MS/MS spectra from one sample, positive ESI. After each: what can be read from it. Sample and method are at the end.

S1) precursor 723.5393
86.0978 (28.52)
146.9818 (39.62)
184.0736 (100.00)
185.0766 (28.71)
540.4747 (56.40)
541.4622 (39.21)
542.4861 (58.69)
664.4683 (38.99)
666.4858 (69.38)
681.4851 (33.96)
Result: Mass differences fit C3H9N to 664.4683. Formula candidates: C39H77N2NaO6P+ (score 0.09, explains 90%). It comes off at 514 s.

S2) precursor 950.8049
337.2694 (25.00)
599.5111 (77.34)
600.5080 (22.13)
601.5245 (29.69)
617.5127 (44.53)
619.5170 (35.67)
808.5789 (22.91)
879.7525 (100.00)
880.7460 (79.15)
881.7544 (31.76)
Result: Ion formula probably C57H108NO9+. It comes off at 547 s.
Annotated peaks: 600.5080: C39H68O4+• | 617.5127: C39H69O5+ | 879.7525: C53H101NO8+• | 880.7460: C57H100O6+•

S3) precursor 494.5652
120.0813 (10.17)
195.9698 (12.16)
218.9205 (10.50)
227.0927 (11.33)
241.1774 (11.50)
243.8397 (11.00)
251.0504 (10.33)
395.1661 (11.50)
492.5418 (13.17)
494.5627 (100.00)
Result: Ion formula probably C34H72N+. It comes off at 570 s.

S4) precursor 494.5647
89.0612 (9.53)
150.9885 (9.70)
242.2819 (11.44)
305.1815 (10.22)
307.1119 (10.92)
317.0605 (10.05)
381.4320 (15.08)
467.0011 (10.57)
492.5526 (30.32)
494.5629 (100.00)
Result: Ion formula probably C34H72N+. It comes off at 580 s.

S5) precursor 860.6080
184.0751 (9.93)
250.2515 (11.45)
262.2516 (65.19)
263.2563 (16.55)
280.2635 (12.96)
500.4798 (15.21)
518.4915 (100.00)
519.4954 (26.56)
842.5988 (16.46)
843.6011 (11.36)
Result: Tentatively the lipid Hex2Cer 34:2;O2 (C46H85NO13, [M+H]+). It comes off at 581 s.
Annotated peaks: 250.2515: C17H32N+ | 262.2516: C18H32N+ | 280.2635: C18H34NO+ | 518.4915: C34H64NO2+ | 842.5988: C46H84NO12+ loss of H2O | 843.6011: C46H85NO12+•

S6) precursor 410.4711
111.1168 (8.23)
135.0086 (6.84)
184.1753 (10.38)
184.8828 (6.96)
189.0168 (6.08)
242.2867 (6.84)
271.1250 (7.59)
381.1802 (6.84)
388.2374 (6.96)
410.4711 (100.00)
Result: Ion formula probably C28H60N+. A better scan would help confirm this. It comes off at 587 s.

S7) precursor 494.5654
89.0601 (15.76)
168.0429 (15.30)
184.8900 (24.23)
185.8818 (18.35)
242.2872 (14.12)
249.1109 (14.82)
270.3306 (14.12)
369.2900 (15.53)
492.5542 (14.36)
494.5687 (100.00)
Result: Ion formula probably C34H72N+. Much of the strong signal is not assigned to this ion. It comes off at 599 s.

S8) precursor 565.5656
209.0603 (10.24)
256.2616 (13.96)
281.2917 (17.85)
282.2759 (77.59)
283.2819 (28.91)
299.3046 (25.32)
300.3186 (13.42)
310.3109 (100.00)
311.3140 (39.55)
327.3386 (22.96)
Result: Ion formula probably C36H73N2O2+. Much of the strong signal is not assigned to this ion. It comes off at 627 s.

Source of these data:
Organism or sample type: Homo sapiens
Acquired on: maXis
Preparation in this study: Sputum thawed, extracted with ethyl acetate/methanol or ethanol, diluted in methanol with ampicillin standard; UPLC Kinetex C18 column, 0.1% formic acid water/acetonitrile gradient, Bruker maXis impact qTOF.
Sample: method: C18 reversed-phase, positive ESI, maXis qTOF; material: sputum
Data set: Cross Sectional CF Sputum Samples
Tags: cystic fibrosis, sputum
